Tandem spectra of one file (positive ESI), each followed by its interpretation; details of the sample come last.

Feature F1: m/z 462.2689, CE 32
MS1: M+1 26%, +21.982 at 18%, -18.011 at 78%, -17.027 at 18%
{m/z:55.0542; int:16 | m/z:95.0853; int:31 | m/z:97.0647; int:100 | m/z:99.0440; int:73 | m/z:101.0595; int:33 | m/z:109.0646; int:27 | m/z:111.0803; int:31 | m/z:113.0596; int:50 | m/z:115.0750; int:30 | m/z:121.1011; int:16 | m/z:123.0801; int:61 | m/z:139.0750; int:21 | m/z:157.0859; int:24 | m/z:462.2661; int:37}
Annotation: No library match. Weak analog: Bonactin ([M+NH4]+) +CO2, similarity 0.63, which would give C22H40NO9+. Formula candidates: C22H40NO9+ (score 0.73, explains 100%). The first would be C22H36O9 as [M+NH4]+. Under C22H40NO9+: main product ions: 157.0859 C8H13O3+, 139.0750 C8H11O2+, 115.0750 C6H11O2+, 113.0596 C6H9O2+, 111.0803 C7H11O+, 109.0646 C7H9O+, 101.0595 C5H9O2+, 99.0440 C5H7O2+, 97.0647 C6H9O+, 95.0853 C7H11+, 55.0542 C4H7+. tR 1.7 min.

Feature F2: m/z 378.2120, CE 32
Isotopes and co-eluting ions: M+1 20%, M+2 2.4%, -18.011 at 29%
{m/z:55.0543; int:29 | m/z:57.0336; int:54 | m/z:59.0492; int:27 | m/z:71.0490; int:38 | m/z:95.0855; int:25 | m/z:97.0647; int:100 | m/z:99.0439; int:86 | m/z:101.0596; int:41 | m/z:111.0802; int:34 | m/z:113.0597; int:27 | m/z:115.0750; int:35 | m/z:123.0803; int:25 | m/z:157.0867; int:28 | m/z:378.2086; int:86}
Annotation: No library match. Formula candidates: C17H32NO8+ (score 0.71, explains 97%). Under C17H32NO8+: fragments: 157.0867 C8H13O3+, 115.0750 C6H11O2+, 113.0597 C6H9O2+, 111.0802 C7H11O+, 101.0596 C5H9O2+, 99.0439 C5H7O2+, 97.0647 C6H9O+, 95.0855 C7H11+, 71.0490 C4H7O+, 59.0492 C3H7O+, 57.0336 C3H5O+, 55.0543 C4H7+. tR 2.0 min.

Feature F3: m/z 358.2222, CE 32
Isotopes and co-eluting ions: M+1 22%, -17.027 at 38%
{m/z:95.0854; int:36; ann:C7H11+ | m/z:97.0647; int:52; ann:C6H9O+ | m/z:99.0438; int:59; ann:C5H7O2+ | m/z:109.1010; int:49; ann:C8H13+ | m/z:111.0801; int:50; ann:C7H11O+ | m/z:113.0593; int:51; ann:C6H9O2+ | m/z:123.0801; int:97 | m/z:123.1165; int:100 | m/z:137.0956; int:44; ann:C9H13O+ | m/z:323.1847; int:63; ann:C18H27O5+ | m/z:323.2225; int:40 | m/z:341.1946; int:63; ann:C18H29O6+ | m/z:341.2331; int:66 | m/z:358.2222; int:44; ann:precursor}
Annotation: Likely formula C18H28O6 ([M+NH4]+, ion C18H32NO6+). Confidence 0.86. tR 1.9 min.

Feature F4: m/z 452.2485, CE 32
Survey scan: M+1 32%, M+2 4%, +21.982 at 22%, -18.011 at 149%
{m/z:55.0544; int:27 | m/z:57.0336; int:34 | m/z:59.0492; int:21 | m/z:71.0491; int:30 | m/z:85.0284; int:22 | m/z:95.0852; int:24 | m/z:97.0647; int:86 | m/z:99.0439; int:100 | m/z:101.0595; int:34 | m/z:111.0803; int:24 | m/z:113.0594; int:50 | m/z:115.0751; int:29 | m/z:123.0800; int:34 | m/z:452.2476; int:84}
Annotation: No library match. Formula candidates: C20H38NO10+ (score 0.58, explains 100%). Under C20H38NO10+: peaks explained: 115.0751 C6H11O2+, 113.0594 C6H9O2+, 111.0803 C7H11O+, 101.0595 C5H9O2+, 99.0439 C5H7O2+, 97.0647 C6H9O+, 95.0852 C7H11+, 85.0284 C4H5O2+, 71.0491 C4H7O+, 59.0492 C3H7O+, 57.0336 C3H5O+, 55.0544 C4H7+. tR 1.8 min.

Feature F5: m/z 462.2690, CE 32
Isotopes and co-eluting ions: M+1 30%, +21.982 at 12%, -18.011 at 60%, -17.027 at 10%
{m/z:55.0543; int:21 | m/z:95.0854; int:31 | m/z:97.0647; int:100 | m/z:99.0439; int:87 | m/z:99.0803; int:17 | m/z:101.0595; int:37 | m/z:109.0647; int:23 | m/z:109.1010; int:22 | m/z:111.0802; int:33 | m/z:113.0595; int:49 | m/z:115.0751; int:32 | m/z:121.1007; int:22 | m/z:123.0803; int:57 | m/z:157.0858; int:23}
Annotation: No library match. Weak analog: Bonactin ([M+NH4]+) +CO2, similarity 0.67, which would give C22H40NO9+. Formula candidates: C22H40NO9+ (score 0.50, explains 100%). The first would be C22H36O9 as [M+NH4]+. Under C22H40NO9+: fragments: 157.0858 C8H13O3+, 115.0751 C6H11O2+, 113.0595 C6H9O2+, 111.0802 C7H11O+, 109.1010 C8H13+, 109.0647 C7H9O+, 101.0595 C5H9O2+, 99.0803 C6H11O+, 99.0439 C5H7O2+, 97.0647 C6H9O+, 95.0854 C7H11+, 55.0543 C4H7+. tR 1.9 min.

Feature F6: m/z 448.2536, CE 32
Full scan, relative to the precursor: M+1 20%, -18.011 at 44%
{m/z:55.0543; int:13; ann:C4H7+ | m/z:57.0336; int:14; ann:C3H5O+ | m/z:95.0854; int:15; ann:C7H11+ | m/z:97.0647; int:77; ann:C6H9O+ | m/z:99.0439; int:35; ann:C5H7O2+ | m/z:101.0595; int:23; ann:C5H9O2+ | m/z:109.0646; int:23; ann:C7H9O+ | m/z:111.0800; int:13; ann:C7H11O+ | m/z:113.0594; int:26; ann:C6H9O2+ | m/z:115.0750; int:38; ann:C6H11O2+ | m/z:123.0800; int:25 | m/z:125.0593; int:13; ann:C7H9O2+ | m/z:169.0854; int:23; ann:C9H13O3+ | m/z:448.2524; int:100; ann:precursor}
Annotation: Tentative composition C21H38NO9+. This ion alone may not settle the call. Confidence 0.80. tR 1.9 min.

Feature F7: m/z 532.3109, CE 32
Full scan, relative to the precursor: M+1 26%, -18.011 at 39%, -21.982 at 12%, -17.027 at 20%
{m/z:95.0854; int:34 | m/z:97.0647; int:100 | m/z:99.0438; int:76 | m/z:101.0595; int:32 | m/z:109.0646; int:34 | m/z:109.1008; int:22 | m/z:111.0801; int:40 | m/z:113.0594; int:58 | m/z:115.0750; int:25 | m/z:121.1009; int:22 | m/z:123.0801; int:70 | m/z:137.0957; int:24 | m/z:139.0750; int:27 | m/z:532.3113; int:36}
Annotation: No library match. Formula candidates: C26H46NO10+ (score 0.57, explains 100%). Under C26H46NO10+: assigned ions: 139.0750 C8H11O2+, 137.0957 C9H13O+, 115.0750 C6H11O2+, 113.0594 C6H9O2+, 111.0801 C7H11O+, 109.1008 C8H13+, 109.0646 C7H9O+, 101.0595 C5H9O2+, 99.0438 C5H7O2+, 97.0647 C6H9O+, 95.0854 C7H11+. tR 1.9 min.

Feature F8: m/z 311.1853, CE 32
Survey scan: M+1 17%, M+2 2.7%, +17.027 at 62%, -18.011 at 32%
{m/z:95.0854; int:47; ann:C7H11+ | m/z:97.0647; int:79; ann:C6H9O+ | m/z:99.0439; int:65; ann:C5H7O2+ | m/z:107.0853; int:37; ann:C8H11+ | m/z:109.1011; int:39; ann:C8H13+ | m/z:111.0803; int:34; ann:C7H11O+ | m/z:113.0594; int:39; ann:C6H9O2+ | m/z:121.1010; int:36 | m/z:123.0802; int:100 | m/z:125.0958; int:27; ann:C8H13O+ | m/z:137.0958; int:32; ann:C9H13O+ | m/z:139.0751; int:24; ann:C8H11O2+ | m/z:293.1742; int:25; ann:C17H25O4+ | m/z:311.1851; int:52; ann:precursor}
Annotation: Tentative composition C17H27O5+. This scan alone may not settle the call. Confidence 0.82. tR 1.8 min.

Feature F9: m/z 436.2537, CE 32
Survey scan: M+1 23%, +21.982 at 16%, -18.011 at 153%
{m/z:55.0543; int:19; ann:C4H7+ | m/z:57.0336; int:22; ann:C3H5O+ | m/z:59.0492; int:20; ann:C3H7O+ | m/z:71.0490; int:23; ann:C4H7O+ | m/z:95.0855; int:19; ann:C7H11+ | m/z:97.0647; int:78; ann:C6H9O+ | m/z:99.0439; int:100; ann:C5H7O2+ | m/z:101.0596; int:34; ann:C5H9O2+ | m/z:111.0802; int:23; ann:C7H11O+ | m/z:113.0594; int:46; ann:C6H9O2+ | m/z:115.0751; int:20; ann:C6H11O2+ | m/z:123.0802; int:34 | m/z:157.0860; int:29; ann:C8H13O3+ | m/z:436.2558; int:32; ann:precursor}
Annotation: Likely formula C20H34O9 ([M+NH4]+, ion C20H38NO9+). Confidence 0.85. tR 1.8 min.

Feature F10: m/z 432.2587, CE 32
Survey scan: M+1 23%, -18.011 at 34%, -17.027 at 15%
{m/z:95.0855; int:25; ann:C7H11+ | m/z:97.0647; int:100; ann:C6H9O+ | m/z:99.0440; int:74; ann:C5H7O2+ | m/z:101.0596; int:34; ann:C5H9O2+ | m/z:109.0645; int:36; ann:C7H9O+ | m/z:111.0441; int:26; ann:C6H7O2+ | m/z:111.0800; int:30; ann:C7H11O+ | m/z:113.0595; int:68; ann:C6H9O2+ | m/z:115.0751; int:27; ann:C6H11O2+ | m/z:123.0800; int:53 | m/z:137.0956; int:24; ann:C9H13O+ | m/z:169.0859; int:37; ann:C9H13O3+ | m/z:415.2364; int:23 | m/z:432.2570; int:40; ann:precursor}
Annotation: Likely formula C21H34O8 ([M+NH4]+, ion C21H38NO8+). Confidence 0.80. tR 1.8 min.

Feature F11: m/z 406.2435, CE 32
{m/z:55.0544; int:23; ann:C4H7+ | m/z:59.0492; int:29; ann:C3H7O+ | m/z:85.0647; int:21; ann:C5H9O+ | m/z:95.0854; int:44; ann:C7H11+ | m/z:97.0647; int:100; ann:C6H9O+ | m/z:99.0439; int:68; ann:C5H7O2+ | m/z:99.0803; int:27; ann:C6H11O+ | m/z:101.0596; int:45; ann:C5H9O2+ | m/z:109.0647; int:24; ann:C7H9O+ | m/z:111.0801; int:27; ann:C7H11O+ | m/z:113.0594; int:50; ann:C6H9O2+ | m/z:115.0751; int:29; ann:C6H11O2+ | m/z:121.1009; int:22 | m/z:123.0802; int:55}
Annotation: Likely formula C19H32O8 ([M+NH4]+, ion C19H36NO8+). Confidence 0.89. The spectrum may be mixed. tR 1.9 min.

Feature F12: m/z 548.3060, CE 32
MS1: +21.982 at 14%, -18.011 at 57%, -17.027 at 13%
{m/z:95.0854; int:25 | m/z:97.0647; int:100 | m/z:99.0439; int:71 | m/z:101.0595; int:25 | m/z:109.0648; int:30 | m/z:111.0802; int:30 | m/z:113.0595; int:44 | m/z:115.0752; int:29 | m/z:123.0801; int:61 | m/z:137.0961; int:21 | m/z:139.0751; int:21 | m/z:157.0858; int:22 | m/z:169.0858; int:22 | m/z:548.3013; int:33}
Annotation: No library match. Formula candidates: C26H46NO11+ (score 0.33, explains 100%). Fragments with one fitting formula: 95.0854 C7H11+. tR 1.8 min.

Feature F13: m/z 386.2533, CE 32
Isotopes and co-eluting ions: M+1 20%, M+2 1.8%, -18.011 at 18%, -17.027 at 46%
{m/z:81.0699; int:45; ann:C6H9+ | m/z:95.0853; int:58; ann:C7H11+ | m/z:97.0646; int:80; ann:C6H9O+ | m/z:99.0439; int:64; ann:C5H7O2+ | m/z:107.0851; int:37; ann:C8H11+ | m/z:109.0646; int:70; ann:C7H9O+ | m/z:109.1008; int:48; ann:C8H13+ | m/z:111.0804; int:48; ann:C7H11O+ | m/z:113.0598; int:42; ann:C6H9O2+ | m/z:121.1007; int:41 | m/z:123.0801; int:100 | m/z:123.1165; int:91 | m/z:351.2179; int:60; ann:C20H31O5+ | m/z:369.2324; int:49}
Annotation: Tentative composition C20H36NO6+. Confidence 0.72. tR 1.9 min.

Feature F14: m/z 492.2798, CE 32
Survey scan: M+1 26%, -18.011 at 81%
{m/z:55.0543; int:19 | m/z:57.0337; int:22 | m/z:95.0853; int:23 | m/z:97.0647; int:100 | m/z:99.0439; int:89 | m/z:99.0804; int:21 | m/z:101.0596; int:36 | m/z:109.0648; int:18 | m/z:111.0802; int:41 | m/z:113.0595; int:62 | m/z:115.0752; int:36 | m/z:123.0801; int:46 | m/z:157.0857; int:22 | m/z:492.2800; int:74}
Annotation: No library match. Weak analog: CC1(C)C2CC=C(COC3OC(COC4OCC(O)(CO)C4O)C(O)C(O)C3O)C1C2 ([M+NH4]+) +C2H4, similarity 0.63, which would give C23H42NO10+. Formula candidates: C23H42NO10+ (score 0.55, explains 100%); C27H42NO5S+ (score 0.18, explains 100%). Under C23H42NO10+: peaks explained: 157.0857 C8H13O3+, 115.0752 C6H11O2+, 113.0595 C6H9O2+, 111.0802 C7H11O+, 109.0648 C7H9O+, 101.0596 C5H9O2+, 99.0804 C6H11O+, 99.0439 C5H7O2+, 97.0647 C6H9O+, 95.0853 C7H11+, 57.0337 C3H5O+, 55.0543 C4H7+. tR 2.0 min.

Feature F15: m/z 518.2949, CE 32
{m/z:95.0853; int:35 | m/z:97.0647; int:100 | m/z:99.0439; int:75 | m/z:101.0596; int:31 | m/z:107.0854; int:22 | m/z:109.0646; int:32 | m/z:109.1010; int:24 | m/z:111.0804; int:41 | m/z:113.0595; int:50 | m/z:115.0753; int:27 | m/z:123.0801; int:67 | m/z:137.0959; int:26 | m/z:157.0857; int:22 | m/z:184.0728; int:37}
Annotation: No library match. No confident formula. Fragments with one fitting formula: 109.1010 C8H13+, 107.0854 C8H11+, 95.0853 C7H11+. The spectrum may be mixed. tR 1.9 min.

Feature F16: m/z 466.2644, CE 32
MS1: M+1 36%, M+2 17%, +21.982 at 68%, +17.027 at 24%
{m/z:55.0543; int:21; ann:C4H7+ | m/z:59.0491; int:21; ann:C3H7O+ | m/z:69.0698; int:20; ann:C5H9+ | m/z:71.0490; int:25; ann:C4H7O+ | m/z:95.0854; int:29; ann:C7H11+ | m/z:97.0647; int:100; ann:C6H9O+ | m/z:99.0438; int:76; ann:C5H7O2+ | m/z:101.0596; int:43; ann:C5H9O2+ | m/z:109.0646; int:24; ann:C7H9O+ | m/z:111.0802; int:27; ann:C7H11O+ | m/z:113.0594; int:49; ann:C6H9O2+ | m/z:115.0751; int:33; ann:C6H11O2+ | m/z:123.0801; int:50 | m/z:466.2616; int:89; ann:precursor}
Annotation: Likely formula C21H36O10 ([M+NH4]+, ion C21H40NO10+). Confidence 0.89. tR 1.8 min.

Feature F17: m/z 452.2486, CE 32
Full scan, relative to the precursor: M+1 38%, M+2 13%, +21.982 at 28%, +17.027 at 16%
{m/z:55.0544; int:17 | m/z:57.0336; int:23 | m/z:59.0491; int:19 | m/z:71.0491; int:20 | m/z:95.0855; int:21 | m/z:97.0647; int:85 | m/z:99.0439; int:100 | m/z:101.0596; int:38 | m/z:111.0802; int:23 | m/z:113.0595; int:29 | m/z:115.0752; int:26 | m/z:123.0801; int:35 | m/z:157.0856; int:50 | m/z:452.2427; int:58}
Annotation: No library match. Formula candidates: C20H38NO10+ (score 0.60, explains 100%). Under C20H38NO10+: peaks explained: 157.0856 C8H13O3+, 115.0752 C6H11O2+, 113.0595 C6H9O2+, 111.0802 C7H11O+, 101.0596 C5H9O2+, 99.0439 C5H7O2+, 97.0647 C6H9O+, 95.0855 C7H11+, 71.0491 C4H7O+, 59.0491 C3H7O+, 57.0336 C3H5O+, 55.0544 C4H7+. tR 1.9 min.

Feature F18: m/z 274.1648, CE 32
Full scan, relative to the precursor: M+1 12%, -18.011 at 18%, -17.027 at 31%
{m/z:84.0807; int:76 | m/z:85.0839; int:29 | m/z:97.0647; int:27; ann:C6H9O+ | m/z:99.0804; int:31; ann:C6H11O+ | m/z:111.0802; int:43; ann:C7H11O+ | m/z:113.0595; int:100; ann:C6H9O2+ | m/z:116.0704; int:56 | m/z:123.0802; int:31 | m/z:185.1281; int:93 | m/z:186.1316; int:91 | m/z:193.1222; int:33; ann:C12H17O2+ | m/z:221.1171; int:27; ann:C13H17O3+ | m/z:239.1277; int:58; ann:C13H19O4+ | m/z:257.1365; int:69; ann:C13H21O5+}
Annotation: Tentative composition C13H24NO5+. Confidence 0.53. tR 1.8 min.

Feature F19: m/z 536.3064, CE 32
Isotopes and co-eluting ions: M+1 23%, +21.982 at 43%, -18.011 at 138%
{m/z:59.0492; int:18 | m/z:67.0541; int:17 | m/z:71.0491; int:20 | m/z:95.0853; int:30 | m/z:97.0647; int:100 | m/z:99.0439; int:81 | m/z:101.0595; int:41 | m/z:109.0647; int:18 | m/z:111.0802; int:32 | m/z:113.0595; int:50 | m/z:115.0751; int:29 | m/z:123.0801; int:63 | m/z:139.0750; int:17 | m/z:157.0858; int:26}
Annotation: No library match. Formula candidates: C25H46NO11+ (score 0.58, explains 100%). Under C25H46NO11+: fragments: 157.0858 C8H13O3+, 139.0750 C8H11O2+, 115.0751 C6H11O2+, 113.0595 C6H9O2+, 111.0802 C7H11O+, 109.0647 C7H9O+, 101.0595 C5H9O2+, 99.0439 C5H7O2+, 97.0647 C6H9O+, 95.0853 C7H11+, 71.0491 C4H7O+, 67.0541 C5H7+, 59.0492 C3H7O+. tR 1.9 min.

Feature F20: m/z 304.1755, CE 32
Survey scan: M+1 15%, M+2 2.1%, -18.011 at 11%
{m/z:57.0336; int:59; ann:C3H5O+ | m/z:71.0491; int:59; ann:C4H7O+ | m/z:83.0489; int:32; ann:C5H7O+ | m/z:85.0283; int:44; ann:C4H5O2+ | m/z:85.0648; int:34; ann:C5H9O+ | m/z:97.0648; int:69; ann:C6H9O+ | m/z:99.0440; int:100; ann:C5H7O2+ | m/z:99.0802; int:56; ann:C6H11O+ | m/z:111.0803; int:66; ann:C7H11O+ | m/z:113.0596; int:71; ann:C6H9O2+ | m/z:121.1009; int:31 | m/z:123.0803; int:40 | m/z:127.0750; int:43; ann:C7H11O2+ | m/z:211.1325; int:66; ann:C12H19O3+}
Annotation: Ion formula C14H26NO6+; adduct and structure open. This scan alone may not settle the call. Confidence 0.92. tR 1.8 min.

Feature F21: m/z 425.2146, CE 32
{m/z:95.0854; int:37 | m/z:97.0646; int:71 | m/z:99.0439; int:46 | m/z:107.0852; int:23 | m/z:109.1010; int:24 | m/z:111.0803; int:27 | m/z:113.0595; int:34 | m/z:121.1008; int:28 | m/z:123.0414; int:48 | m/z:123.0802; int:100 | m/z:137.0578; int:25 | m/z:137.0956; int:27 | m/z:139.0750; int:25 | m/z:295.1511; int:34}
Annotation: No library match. Formula candidates: C20H34NaO8+ (score 0.32, explains 100%). Fragments with one fitting formula: 109.1010 C8H13+, 107.0852 C8H11+, 95.0854 C7H11+. The spectrum may be mixed. tR 1.9 min.

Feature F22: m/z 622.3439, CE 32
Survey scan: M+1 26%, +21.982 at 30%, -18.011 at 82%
{m/z:95.0853; int:26; ann:C7H11+ | m/z:97.0647; int:100; ann:C6H9O+ | m/z:99.0439; int:69; ann:C5H7O2+ | m/z:101.0596; int:31; ann:C5H9O2+ | m/z:109.0647; int:22; ann:C7H9O+ | m/z:111.0804; int:28; ann:C7H11O+ | m/z:113.0595; int:42; ann:C6H9O2+ | m/z:115.0752; int:32; ann:C6H11O2+ | m/z:121.1008; int:16 | m/z:123.0801; int:65 | m/z:137.0960; int:19; ann:C9H13O+ | m/z:157.0863; int:17; ann:C8H13O3+ | m/z:169.0855; int:18; ann:C9H13O3+ | m/z:622.3427; int:41; ann:precursor}
Annotation: Tentative composition C29H52NO13+. Confidence 0.81. tR 1.7 min.

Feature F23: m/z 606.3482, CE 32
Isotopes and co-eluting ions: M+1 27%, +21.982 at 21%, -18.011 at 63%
{m/z:81.0697; int:17; ann:C6H9+ | m/z:95.0854; int:35; ann:C7H11+ | m/z:97.0647; int:100; ann:C6H9O+ | m/z:99.0439; int:76; ann:C5H7O2+ | m/z:101.0595; int:32; ann:C5H9O2+ | m/z:109.0646; int:25; ann:C7H9O+ | m/z:111.0803; int:29; ann:C7H11O+ | m/z:113.0594; int:42; ann:C6H9O2+ | m/z:115.0751; int:27; ann:C6H11O2+ | m/z:121.1009; int:18 | m/z:123.0801; int:60 | m/z:137.0959; int:23; ann:C9H13O+ | m/z:139.0745; int:21; ann:C8H11O2+ | m/z:157.0858; int:20; ann:C8H13O3+}
Annotation: Tentative composition C29H52NO12+. Confidence 0.50. tR 1.9 min.

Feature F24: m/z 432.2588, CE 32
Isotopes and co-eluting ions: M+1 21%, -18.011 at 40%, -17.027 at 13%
{m/z:95.0853; int:30; ann:C7H11+ | m/z:97.0646; int:100; ann:C6H9O+ | m/z:99.0439; int:81; ann:C5H7O2+ | m/z:99.0802; int:28; ann:C6H11O+ | m/z:101.0596; int:47; ann:C5H9O2+ | m/z:109.0645; int:38; ann:C7H9O+ | m/z:111.0439; int:47; ann:C6H7O2+ | m/z:111.0802; int:42; ann:C7H11O+ | m/z:113.0594; int:67; ann:C6H9O2+ | m/z:115.0752; int:48; ann:C6H11O2+ | m/z:123.0801; int:57 | m/z:127.0750; int:40; ann:C7H11O2+ | m/z:415.2340; int:28; ann:C21H35O8+ | m/z:432.2579; int:42; ann:precursor}
Annotation: Likely formula C21H34O8 ([M+NH4]+, ion C21H38NO8+). Confidence 0.80. tR 2.0 min.

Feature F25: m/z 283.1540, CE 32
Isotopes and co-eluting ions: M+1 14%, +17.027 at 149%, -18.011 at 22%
{m/z:81.0698; int:38; ann:C6H9+ | m/z:95.0854; int:53; ann:C7H11+ | m/z:97.0647; int:58; ann:C6H9O+ | m/z:109.0646; int:45; ann:C7H9O+ | m/z:109.1011; int:100; ann:C8H13+ | m/z:111.0439; int:58; ann:C6H7O2+ | m/z:111.0803; int:44; ann:C7H11O+ | m/z:113.0596; int:46; ann:C6H9O2+ | m/z:123.0802; int:97 | m/z:137.0958; int:90; ann:C9H13O+ | m/z:219.1744; int:44 | m/z:237.1843; int:43 | m/z:247.1690; int:74 | m/z:265.1797; int:94}
Annotation: Likely formula C15H22O5 ([M+H]+, ion C15H23O5+). Confidence 0.73. tR 1.9 min.
Structure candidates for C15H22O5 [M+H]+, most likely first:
17% artemisinin, CC1CCC2C(C)C(=O)OC3OC4(C)CCC1C32OO4
9% CC(C=CC1(O)C2(C)COC1(C)CC(O)C2)=CC(=O)O
5% CC1CCC23OOC(C)(O2)C2OC3(C1)C(C)C(=O)C2C
69% other

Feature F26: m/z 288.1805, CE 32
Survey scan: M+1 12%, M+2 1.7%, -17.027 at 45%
{m/z:95.0855; int:27; ann:C7H11+ | m/z:97.0647; int:100; ann:C6H9O+ | m/z:99.0439; int:47; ann:C5H7O2+ | m/z:109.1010; int:47; ann:C8H13+ | m/z:111.0804; int:43; ann:C7H11O+ | m/z:113.0595; int:30; ann:C6H9O2+ | m/z:115.0751; int:32; ann:C6H11O2+ | m/z:123.0801; int:48 | m/z:149.1322; int:42; ann:C11H17+ | m/z:179.1063; int:94; ann:C11H15O2+ | m/z:225.1850; int:30 | m/z:253.1793; int:59 | m/z:271.1537; int:41; ann:C14H23O5+ | m/z:271.1899; int:74}
Annotation: Likely formula C14H22O5 ([M+NH4]+, ion C14H26NO5+). Confidence 0.79. tR 1.9 min.

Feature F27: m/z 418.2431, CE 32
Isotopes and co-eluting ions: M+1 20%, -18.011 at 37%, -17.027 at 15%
{m/z:95.0854; int:31; ann:C7H11+ | m/z:97.0646; int:100; ann:C6H9O+ | m/z:99.0439; int:84; ann:C5H7O2+ | m/z:101.0594; int:31; ann:C5H9O2+ | m/z:109.0648; int:36; ann:C7H9O+ | m/z:111.0801; int:45; ann:C7H11O+ | m/z:113.0595; int:49; ann:C6H9O2+ | m/z:115.0750; int:26; ann:C6H11O2+ | m/z:121.1009; int:27 | m/z:123.0801; int:63 | m/z:123.1165; int:41 | m/z:137.0959; int:30; ann:C9H13O+ | m/z:169.0859; int:27; ann:C9H13O3+ | m/z:418.2470; int:46; ann:precursor}
Annotation: Tentative composition C20H36NO8+. Confidence 0.77. tR 1.8 min.

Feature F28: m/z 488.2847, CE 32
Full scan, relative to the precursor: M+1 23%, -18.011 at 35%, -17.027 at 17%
{m/z:95.0853; int:34; ann:C7H11+ | m/z:97.0647; int:100; ann:C6H9O+ | m/z:99.0439; int:70; ann:C5H7O2+ | m/z:101.0596; int:29; ann:C5H9O2+ | m/z:109.0647; int:39; ann:C7H9O+ | m/z:109.1010; int:26; ann:C8H13+ | m/z:111.0802; int:41; ann:C7H11O+ | m/z:113.0594; int:52; ann:C6H9O2+ | m/z:115.0750; int:30; ann:C6H11O2+ | m/z:121.1010; int:30 | m/z:123.0802; int:76 | m/z:137.0959; int:33; ann:C9H13O+ | m/z:139.0749; int:24; ann:C8H11O2+ | m/z:169.0854; int:29; ann:C9H13O3+}
Annotation: Likely formula C24H38O9 ([M+NH4]+, ion C24H42NO9+). Confidence 0.81. tR 1.9 min.

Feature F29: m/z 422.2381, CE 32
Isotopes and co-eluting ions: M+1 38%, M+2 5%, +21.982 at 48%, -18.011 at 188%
{m/z:55.0544; int:18; ann:C4H7+ | m/z:59.0491; int:20; ann:C3H7O+ | m/z:73.0647; int:17; ann:C4H9O+ | m/z:95.0855; int:38; ann:C7H11+ | m/z:97.0647; int:100; ann:C6H9O+ | m/z:99.0439; int:70; ann:C5H7O2+ | m/z:99.0804; int:17; ann:C6H11O+ | m/z:101.0596; int:41; ann:C5H9O2+ | m/z:111.0804; int:24; ann:C7H11O+ | m/z:113.0596; int:31; ann:C6H9O2+ | m/z:115.0753; int:28; ann:C6H11O2+ | m/z:123.0802; int:65 | m/z:157.0857; int:23; ann:C8H13O3+ | m/z:213.0726; int:17}
Annotation: Likely formula C19H32O9 ([M+NH4]+, ion C19H36NO9+). Confidence 0.82. tR 1.8 min.

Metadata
Sample origin: Mus musculus
Acquired on: Thermo Q Exactive HF hybrid Orbitrap
Run details: material: liver; medium: standard chow diet
Project: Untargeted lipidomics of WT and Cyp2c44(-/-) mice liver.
